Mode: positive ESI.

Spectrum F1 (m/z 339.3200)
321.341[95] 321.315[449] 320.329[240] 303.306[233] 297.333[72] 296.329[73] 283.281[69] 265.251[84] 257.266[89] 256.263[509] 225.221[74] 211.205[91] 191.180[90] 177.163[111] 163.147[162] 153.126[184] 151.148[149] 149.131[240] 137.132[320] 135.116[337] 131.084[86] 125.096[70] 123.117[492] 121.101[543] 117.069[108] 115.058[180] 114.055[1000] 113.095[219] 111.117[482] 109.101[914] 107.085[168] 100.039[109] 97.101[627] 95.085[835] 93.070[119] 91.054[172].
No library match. No formula scored well. Low-mass fragments fit 137.132 C10H17+, 135.116 C10H15+, 123.117 C9H15+, 121.101 C9H13+, 117.069 C9H9+, 114.055 C5H8NO2+, 111.117 C8H15+, 109.101 C8H13+, 107.085 C8H11+, 100.039 C4H6NO2+, 97.101 C7H13+, 95.085 C7H11+, 93.070 C7H9+, 91.054 C7H7+. Often a marker: 91.054 (benzyl or tropylium); isomers are possible. Retention 2134 s.

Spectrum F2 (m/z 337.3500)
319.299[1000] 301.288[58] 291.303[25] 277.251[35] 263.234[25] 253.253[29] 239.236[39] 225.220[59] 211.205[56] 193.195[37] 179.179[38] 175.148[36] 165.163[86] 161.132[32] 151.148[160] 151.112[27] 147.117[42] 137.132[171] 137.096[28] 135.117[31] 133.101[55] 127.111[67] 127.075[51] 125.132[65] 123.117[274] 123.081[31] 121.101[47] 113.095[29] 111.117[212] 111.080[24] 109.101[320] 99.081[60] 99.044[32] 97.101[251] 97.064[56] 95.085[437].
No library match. No formula scored well. Low-mass fragments fit 137.132 C10H17+, 133.101 C10H13+, 125.132 C9H17+, 123.117 C9H15+, 111.117 C8H15+, 109.101 C8H13+, 97.101 C7H13+, 95.085 C7H11+. Retention 2160 s.

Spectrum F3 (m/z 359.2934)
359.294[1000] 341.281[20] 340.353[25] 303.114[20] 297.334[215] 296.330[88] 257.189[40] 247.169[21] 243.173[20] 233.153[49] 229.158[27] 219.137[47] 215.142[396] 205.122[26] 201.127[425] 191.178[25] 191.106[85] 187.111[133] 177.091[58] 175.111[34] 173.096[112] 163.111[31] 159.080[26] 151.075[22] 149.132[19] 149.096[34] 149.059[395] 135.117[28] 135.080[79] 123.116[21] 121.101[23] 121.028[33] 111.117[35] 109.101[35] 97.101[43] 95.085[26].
Ion formula probably C24H39O2+. This spectrum alone may not be enough to confirm it. Retention 2084 s.
Fragment ions: 95.085 C7H11+; 97.101 C7H13+; 109.101 C8H13+; 111.117 C8H15+; 121.028 C7H5O2+; 121.101 C9H13+; 123.116 C9H15+; 135.080 C9H11O+; 135.117 C10H15+; 149.059 C9H9O2+; 149.096 C10H13O+; 149.132 C11H17+; 151.075 C9H11O2+; 159.080 C11H11O+; 163.111 C11H15O+; 173.096 C12H13O+; 175.111 C12H15O+; 177.091 C11H13O2+; 187.111 C13H15O+; 191.106 C12H15O2+; 191.178 C14H23+; 201.127 C14H17O+; 205.122 C13H17O2+; 215.142 C15H19O+; 219.137 C14H19O2+; 229.158 C16H21O+; 233.153 C15H21O2+; 243.173 C17H23O+; 247.169 C16H23O2+; 257.189 C18H25O+; 341.281 C24H37O+ (H2O lost); 359.294 C24H39O2+ (precursor)

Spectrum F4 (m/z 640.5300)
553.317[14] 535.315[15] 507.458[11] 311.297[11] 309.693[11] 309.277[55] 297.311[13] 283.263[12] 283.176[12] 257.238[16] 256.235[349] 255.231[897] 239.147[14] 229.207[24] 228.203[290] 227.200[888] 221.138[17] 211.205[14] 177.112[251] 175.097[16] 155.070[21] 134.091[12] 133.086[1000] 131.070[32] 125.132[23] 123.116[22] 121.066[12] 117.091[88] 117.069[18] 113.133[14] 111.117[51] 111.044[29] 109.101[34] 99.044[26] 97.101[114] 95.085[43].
[M+NH4]+ of C34H70O9; a weak lead is CCCCCCCCCCCCCCCCCCOCCOCCOCCOCCOCCOCCOCCOCCO or something close to it. Likely class: Organooxygen compounds. Retention 2143 s.
Structure candidates for C34H70O9 [M+NH4]+, most likely first: 67% CCCCCCCCCCCCCCCCCCOCCOCCOCCOCCOCCOCCOCCOCCO; 33% not listed
Fragment ions: 95.085 C7H11+; 97.101 C7H13+; 111.117 C8H15+; 117.091 C6H13O2+; 227.200 C14H27O2+; 255.231 C16H31O2+; 309.277 C20H37O2+

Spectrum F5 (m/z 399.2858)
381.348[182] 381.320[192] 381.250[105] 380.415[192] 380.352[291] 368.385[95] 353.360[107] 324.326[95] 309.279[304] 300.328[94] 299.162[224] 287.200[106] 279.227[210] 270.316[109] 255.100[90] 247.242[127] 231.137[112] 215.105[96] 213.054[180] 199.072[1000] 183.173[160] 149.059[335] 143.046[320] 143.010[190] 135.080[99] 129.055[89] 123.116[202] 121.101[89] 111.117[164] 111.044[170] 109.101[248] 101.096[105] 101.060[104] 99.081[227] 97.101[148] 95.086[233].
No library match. Tentative formulas, best first: C24H40NaO3+ 0.19. Low-mass fragments fit 129.055 C6H9O3+, 123.116 C9H15+, 121.101 C9H13+, 111.117 C8H15+, 109.101 C8H13+, 97.101 C7H13+, 95.086 C7H11+. Retention 2135 s.

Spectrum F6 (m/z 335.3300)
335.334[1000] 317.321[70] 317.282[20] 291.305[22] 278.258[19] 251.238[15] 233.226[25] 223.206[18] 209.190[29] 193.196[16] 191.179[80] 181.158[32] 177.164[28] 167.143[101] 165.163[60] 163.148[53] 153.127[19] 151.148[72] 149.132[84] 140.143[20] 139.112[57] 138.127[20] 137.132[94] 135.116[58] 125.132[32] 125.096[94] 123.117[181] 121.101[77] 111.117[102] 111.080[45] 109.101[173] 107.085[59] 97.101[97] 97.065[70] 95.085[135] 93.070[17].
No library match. No formula scored well. Neutral losses: H2O to 317.321. Low-mass fragments fit 165.163 C12H21+, 163.148 C12H19+, 151.148 C11H19+, 149.132 C11H17+, 139.112 C9H15O+, 137.132 C10H17+, 135.116 C10H15+, 125.132 C9H17+, 123.117 C9H15+, 121.101 C9H13+, 111.117 C8H15+, 109.101 C8H13+, 107.085 C8H11+, 97.101 C7H13+, 95.085 C7H11+, 93.070 C7H9+. Retention 2169 s.

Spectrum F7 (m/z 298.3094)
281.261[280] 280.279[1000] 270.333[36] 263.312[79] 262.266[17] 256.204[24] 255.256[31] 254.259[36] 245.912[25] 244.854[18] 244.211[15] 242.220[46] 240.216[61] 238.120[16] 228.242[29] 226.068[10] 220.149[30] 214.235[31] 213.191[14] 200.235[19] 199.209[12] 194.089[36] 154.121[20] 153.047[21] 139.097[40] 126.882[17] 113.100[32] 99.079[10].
Ion formula probably C19H40NO+. Some main peaks are unassigned, so the spectrum may be mixed. Retention 2142 s.

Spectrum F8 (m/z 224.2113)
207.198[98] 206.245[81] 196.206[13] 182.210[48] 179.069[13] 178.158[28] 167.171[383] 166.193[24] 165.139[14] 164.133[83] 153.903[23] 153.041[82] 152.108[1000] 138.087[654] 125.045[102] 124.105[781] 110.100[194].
Ion formula probably C13H26N3+. This scan alone may not settle the call. Some main peaks are unassigned, so the spectrum may be mixed. Retention 2137 s.

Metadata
Species: Homo sapiens
Mass spectrometer: LTQ Orbitrap Velos
Study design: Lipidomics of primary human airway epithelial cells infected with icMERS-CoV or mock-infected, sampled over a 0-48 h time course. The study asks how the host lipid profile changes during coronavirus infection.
This injection: material: primary human airway epithelial cells; time: 48 h; method: lipidomics LC-MS/MS positive mode, HSS T3 column, LTQ Orbitrap Velos; treatment: mock infection
Study: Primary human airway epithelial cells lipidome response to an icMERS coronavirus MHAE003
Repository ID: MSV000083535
